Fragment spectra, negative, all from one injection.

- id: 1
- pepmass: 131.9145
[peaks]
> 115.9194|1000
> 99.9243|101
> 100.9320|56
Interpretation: Likely inorganic or metal-containing ion. A better scan would help confirm this. Retention time: 10.4 min. Energy setting: 21.5.

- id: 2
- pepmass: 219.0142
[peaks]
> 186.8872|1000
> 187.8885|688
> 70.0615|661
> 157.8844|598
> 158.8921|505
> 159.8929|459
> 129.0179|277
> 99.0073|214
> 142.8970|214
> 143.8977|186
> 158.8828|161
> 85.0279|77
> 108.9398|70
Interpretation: Likely inorganic or metal-containing ion. The spectrum may be mixed. Retention time: 10.4 min. Energy setting: 21.5.

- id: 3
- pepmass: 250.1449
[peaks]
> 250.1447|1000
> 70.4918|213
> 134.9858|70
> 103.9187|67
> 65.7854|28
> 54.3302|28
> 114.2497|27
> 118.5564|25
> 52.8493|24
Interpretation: Likely inorganic or metal-containing ion. A better scan would help confirm this. Retention time: 10.4 min. Energy setting: 21.5.

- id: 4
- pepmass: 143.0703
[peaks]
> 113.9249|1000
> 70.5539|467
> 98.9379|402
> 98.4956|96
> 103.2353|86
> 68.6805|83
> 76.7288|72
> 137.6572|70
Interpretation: Likely inorganic or metal-containing ion. The spectrum may be mixed. Retention time: 10.4 min. Energy setting: 21.5.

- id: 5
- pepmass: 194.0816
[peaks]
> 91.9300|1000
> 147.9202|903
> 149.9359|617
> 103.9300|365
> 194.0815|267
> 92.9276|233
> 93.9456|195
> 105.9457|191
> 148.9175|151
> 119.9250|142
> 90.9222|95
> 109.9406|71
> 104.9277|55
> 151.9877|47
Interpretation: Likely inorganic or metal-containing ion. The spectrum may be mixed. Retention time: 10.4 min. Energy setting: 21.5.

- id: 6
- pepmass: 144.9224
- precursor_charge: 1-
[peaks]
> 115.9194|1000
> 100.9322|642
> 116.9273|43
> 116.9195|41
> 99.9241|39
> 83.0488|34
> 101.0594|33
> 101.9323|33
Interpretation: Likely inorganic or metal-containing ion. Retention time: 10.4 min. Energy setting: 21.5.

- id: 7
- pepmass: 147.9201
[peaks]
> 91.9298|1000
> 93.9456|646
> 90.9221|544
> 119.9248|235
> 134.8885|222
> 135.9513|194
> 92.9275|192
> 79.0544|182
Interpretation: Likely inorganic or metal-containing ion. Retention time: 10.4 min. Energy setting: 21.5.

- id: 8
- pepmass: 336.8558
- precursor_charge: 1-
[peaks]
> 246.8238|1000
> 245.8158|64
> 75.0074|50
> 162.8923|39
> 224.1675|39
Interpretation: Likely inorganic or metal-containing ion. Retention time: 10.4 min. Energy setting: 21.5.

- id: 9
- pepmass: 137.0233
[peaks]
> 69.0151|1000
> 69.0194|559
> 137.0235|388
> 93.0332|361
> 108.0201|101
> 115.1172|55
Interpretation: Losses from the precursor: CO2 to 93.0332. The spectrum may be mixed. Retention time: 10.4 min. Energy setting: 21.5.

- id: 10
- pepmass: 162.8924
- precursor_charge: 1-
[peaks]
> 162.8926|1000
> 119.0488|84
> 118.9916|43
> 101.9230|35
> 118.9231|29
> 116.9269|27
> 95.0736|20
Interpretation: Likely inorganic or metal-containing ion. A better scan would help confirm this. Retention time: 10.4 min. Energy setting: 21.5.

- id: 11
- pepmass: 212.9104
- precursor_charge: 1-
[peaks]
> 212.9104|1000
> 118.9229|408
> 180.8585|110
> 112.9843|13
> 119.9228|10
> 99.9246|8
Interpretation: Likely inorganic or metal-containing ion. Retention time: 10.4 min. Energy setting: 21.5.

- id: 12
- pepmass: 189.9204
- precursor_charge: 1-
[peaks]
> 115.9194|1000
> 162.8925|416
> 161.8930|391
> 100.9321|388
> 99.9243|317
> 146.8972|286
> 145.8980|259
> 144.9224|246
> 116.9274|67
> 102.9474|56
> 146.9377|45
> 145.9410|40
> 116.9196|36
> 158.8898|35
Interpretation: Likely inorganic or metal-containing ion. Retention time: 10.4 min. Energy setting: 21.5.

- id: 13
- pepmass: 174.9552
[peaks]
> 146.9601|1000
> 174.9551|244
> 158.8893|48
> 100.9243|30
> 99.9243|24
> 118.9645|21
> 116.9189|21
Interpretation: Likely inorganic or metal-containing ion. Retention time: 10.4 min. Energy setting: 21.5.

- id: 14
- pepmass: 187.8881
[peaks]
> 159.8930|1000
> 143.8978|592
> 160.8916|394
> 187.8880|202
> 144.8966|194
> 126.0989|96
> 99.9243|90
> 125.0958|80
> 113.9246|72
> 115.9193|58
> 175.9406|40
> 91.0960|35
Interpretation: Likely inorganic or metal-containing ion. Retention time: 10.4 min. Energy setting: 21.5.

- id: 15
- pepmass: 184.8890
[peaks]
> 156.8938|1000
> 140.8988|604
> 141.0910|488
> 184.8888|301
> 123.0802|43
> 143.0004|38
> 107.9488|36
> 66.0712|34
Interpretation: Losses from the precursor: CO to 156.8938, CO2 to 140.8988. The spectrum may be mixed. Retention time: 10.4 min. Energy setting: 21.5.

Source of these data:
Species: Solanum lycopersicum
MS platform: Thermo Q Exactive Plus Orbitrap
Run details: extract: isopropanol/chloroform/methanol lipid extraction; strain: Moneymaker; material: roots; treatment: hypoxia (48 h waterlogging); method: C30 reversed phase, negative mode; chromatography: Reversed phase; Thermo Accucore C30 (150 x 2.1mm,2.6um)
Title: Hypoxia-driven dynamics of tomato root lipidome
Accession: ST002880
